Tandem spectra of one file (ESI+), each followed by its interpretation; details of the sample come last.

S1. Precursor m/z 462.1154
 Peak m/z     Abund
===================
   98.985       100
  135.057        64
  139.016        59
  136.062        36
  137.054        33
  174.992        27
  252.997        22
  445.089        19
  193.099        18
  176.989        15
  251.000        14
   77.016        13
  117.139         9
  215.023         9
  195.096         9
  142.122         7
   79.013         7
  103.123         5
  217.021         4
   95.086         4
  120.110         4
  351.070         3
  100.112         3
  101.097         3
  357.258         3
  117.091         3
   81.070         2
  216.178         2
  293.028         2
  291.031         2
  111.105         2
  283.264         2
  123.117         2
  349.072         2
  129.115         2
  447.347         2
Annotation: Losses from the precursor: NH3 to 445.089. Fragments with one fitting formula: 117.139 C6H17N2+. Elutes at 395 s.

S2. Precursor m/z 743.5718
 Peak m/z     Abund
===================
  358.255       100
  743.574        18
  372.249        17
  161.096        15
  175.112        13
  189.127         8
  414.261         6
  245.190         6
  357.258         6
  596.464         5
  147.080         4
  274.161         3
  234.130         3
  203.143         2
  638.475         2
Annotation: Formula candidates: C41H80N2O7P+ (97% of fragment height). Elutes at 402 s.

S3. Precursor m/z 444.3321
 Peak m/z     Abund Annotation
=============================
   87.045       100 C4H7O2+
  255.232        88 C16H31O2+ loss of C8H15NO4
  444.332        45 C24H46NO6+ precursor
  216.123        28 C10H18NO4+
  384.311        11 C22H42NO4+ loss of C2H4O2
  130.086         4 C6H12NO2+
Annotation: Tentative composition C24H46NO6+. Elutes at 396 s.

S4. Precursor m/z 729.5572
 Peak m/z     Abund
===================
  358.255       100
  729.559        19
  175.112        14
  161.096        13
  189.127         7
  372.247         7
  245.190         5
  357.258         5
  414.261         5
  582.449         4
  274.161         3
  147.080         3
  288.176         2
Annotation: Formula candidates: C40H78N2O7P+ (100% of fragment height). Elutes at 397 s.

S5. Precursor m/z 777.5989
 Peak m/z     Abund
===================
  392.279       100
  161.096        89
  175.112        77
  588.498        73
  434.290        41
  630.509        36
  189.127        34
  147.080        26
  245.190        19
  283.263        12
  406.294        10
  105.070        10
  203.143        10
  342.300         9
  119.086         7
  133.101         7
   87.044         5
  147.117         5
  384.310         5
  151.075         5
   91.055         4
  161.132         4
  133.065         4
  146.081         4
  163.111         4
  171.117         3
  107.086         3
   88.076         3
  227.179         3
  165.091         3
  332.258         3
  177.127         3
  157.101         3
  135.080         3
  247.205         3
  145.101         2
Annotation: Fragments with one fitting formula: 147.117 C11H15+, 133.101 C10H13+, 119.086 C9H11+, 105.070 C8H9+, 87.044 C4H7O2+. Elutes at 406 s.

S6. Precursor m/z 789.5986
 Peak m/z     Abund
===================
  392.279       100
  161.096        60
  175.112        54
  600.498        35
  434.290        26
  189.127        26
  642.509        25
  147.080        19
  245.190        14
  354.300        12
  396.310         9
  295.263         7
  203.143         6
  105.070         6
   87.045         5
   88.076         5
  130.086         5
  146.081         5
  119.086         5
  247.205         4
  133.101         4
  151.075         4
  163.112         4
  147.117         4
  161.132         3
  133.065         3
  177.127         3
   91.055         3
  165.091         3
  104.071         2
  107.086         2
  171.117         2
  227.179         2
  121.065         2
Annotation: Fragments with one fitting formula: 105.070 C8H9+, 88.076 C4H10NO+, 87.045 C4H7O2+. Elutes at 406 s.

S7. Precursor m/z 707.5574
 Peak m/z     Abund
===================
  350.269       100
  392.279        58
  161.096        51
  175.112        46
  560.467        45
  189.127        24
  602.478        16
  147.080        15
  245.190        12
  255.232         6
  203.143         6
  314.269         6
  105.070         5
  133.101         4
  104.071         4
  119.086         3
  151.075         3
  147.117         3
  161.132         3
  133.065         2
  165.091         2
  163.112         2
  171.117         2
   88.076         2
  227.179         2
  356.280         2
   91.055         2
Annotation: Formula candidates: C41H75N2O7+ (100% of fragment height). Elutes at 398 s.

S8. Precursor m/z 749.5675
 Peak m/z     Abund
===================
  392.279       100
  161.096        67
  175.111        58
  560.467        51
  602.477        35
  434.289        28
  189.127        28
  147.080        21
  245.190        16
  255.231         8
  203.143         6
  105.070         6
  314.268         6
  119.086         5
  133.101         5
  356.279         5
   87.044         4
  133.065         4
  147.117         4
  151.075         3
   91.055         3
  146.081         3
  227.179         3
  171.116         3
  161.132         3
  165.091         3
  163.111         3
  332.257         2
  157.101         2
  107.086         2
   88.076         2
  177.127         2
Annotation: Formula candidates: C43H77N2O8+ (100% of fragment height). Fragments with one fitting formula: 105.070 C8H9+. Elutes at 401 s.

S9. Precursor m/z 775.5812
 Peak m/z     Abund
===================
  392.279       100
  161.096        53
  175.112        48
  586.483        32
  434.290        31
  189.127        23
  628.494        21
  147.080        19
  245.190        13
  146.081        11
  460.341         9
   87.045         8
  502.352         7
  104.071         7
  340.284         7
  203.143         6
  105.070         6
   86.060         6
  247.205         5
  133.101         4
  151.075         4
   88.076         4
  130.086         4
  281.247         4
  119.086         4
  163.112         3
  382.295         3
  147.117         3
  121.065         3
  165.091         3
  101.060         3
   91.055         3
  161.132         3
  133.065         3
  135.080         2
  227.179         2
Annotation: Fragments with one fitting formula: 146.081 C6H12NO3+, 105.070 C8H9+, 104.071 C4H10NO2+, 87.045 C4H7O2+, 86.060 C4H8NO+. Elutes at 402 s.

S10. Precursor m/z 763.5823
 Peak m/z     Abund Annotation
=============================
  392.279       100 C23H38NO4+
  161.096        75 C11H13O+
  175.112        64 C12H15O+
  574.482        59 C36H64NO4+ loss of C8H15NO4
  616.493        34 C38H66NO5+ loss of C6H13NO3
  434.289        32 C25H40NO5+
  189.127        30 C13H17O+
  147.080        23 C10H11O+
  245.190        17 C17H25O+
  269.247         9 C17H33O2+
  328.284         8 C19H38NO3+
  203.143         8 C14H19O+
  105.070         7   C8H9+
  370.294         6 C21H40NO4+
  119.086         6  C9H11+
  133.101         6 C10H13+
  147.117         5 C11H15+
   87.044         4 C4H7O2+
  406.294         4 C24H40NO4+
  133.065         4
  151.075         4
  163.111         3
  146.081         3
   91.055         3
  227.179         3
  161.132         3
  171.117         3
  332.258         3
   88.076         3
  157.101         3
  130.086         3
  107.086         2
  135.080         2
  177.127         2
  247.205         2
Annotation: Tentative composition C44H79N2O8+. Elutes at 403 s.

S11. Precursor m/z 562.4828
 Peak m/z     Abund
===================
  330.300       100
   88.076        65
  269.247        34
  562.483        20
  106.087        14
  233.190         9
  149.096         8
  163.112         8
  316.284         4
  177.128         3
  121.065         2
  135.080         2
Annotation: Formula candidates: C35H64NO4+ (98% of fragment height). Assuming C35H64NO4+: fragments: 330.300 C19H40NO3+, 316.284 C18H38NO3+, 269.247 C17H33O2+, 233.190 C16H25O+, 163.112 C11H15O+, 149.096 C10H13O+. Elutes at 404 s.

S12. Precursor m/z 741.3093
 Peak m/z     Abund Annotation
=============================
  741.309       100 C37H50NaO14+ precursor
  365.120        37 C16H22NaO8+
  229.180        30 C13H25O3+
  513.136        26
  358.255        25
   85.102         7  C6H13+
  117.055         4 C5H9O3+
  175.112         3 C12H15O+
  161.096         3 C11H13O+
  277.068         3 C12H14NaO6+
  149.023         3 C8H5O3+
  131.070         3 C6H11O3+
  155.143         3 C10H19O+
  129.052         3 C4H10NaO3+
  137.132         2 C10H17+
  145.086         2 C7H13O3+
   89.060         2 C4H9O2+
  189.127         2 C13H17O+
  245.190         2 C17H25O+
  159.102         2 C8H15O3+
  357.258         2
  193.050         1
  344.238         1
  347.108         1
   95.086         1
  147.081         1
  274.161         1
   99.080         1
  173.117         1
  569.164         1
   81.070         1
Annotation: Likely formula C37H50O14 ([M+Na]+, ion C37H50NaO14+). Elutes at 399 s.

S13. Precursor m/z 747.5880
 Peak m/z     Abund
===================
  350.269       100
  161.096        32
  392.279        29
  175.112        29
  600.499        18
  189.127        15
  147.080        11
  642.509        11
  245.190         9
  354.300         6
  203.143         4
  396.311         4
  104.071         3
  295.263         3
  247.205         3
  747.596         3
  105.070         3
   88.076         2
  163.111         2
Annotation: Formula candidates: C44H79N2O7+ (100% of fragment height). Elutes at 405 s.

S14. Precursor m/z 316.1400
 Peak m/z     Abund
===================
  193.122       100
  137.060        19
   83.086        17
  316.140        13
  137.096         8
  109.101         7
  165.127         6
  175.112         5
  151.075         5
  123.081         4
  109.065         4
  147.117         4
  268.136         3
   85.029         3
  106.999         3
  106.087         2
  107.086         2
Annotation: Formula candidates: C14H22NO7+ (96% of fragment height); C15H26NO2S2+ (100% of fragment height). Assuming C14H22NO7+: fragments: 193.122 C12H17O2+, 175.112 C12H15O+, 165.127 C11H17O+, 151.075 C9H11O2+, 137.096 C9H13O+, 137.060 C8H9O2+, 109.101 C8H13+, 83.086 C6H11+. Elutes at 403 s.

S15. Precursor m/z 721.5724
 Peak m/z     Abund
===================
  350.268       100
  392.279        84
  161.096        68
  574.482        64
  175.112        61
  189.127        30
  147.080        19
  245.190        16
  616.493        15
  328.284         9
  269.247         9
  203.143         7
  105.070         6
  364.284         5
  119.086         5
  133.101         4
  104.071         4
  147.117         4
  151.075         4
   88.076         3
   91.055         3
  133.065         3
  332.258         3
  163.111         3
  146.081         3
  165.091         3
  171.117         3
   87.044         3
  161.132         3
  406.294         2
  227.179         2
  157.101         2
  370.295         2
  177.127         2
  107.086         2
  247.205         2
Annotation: Formula candidates: C42H77N2O7+ (100% of fragment height). Fragments with one fitting formula: 105.070 C8H9+. Elutes at 400 s.

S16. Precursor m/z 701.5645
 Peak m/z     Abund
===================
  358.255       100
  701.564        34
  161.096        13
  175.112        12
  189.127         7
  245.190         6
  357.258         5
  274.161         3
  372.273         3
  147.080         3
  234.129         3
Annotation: Formula candidates: C39H77N2O8+ (97% of fragment height). Elutes at 399 s.

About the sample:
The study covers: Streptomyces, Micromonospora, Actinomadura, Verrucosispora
Instrument: Q Exactive
Study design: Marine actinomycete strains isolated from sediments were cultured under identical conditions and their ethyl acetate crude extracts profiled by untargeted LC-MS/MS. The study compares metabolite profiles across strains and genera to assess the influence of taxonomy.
Method: Q Exactive, C18, positive mode
Time: 7 days
Medium: medium A1
Extract: ethyl acetate
Strain: PTE-010
Material: bacterial culture crude extract
Dataset: Bacterial extracts from Spur Estremadura
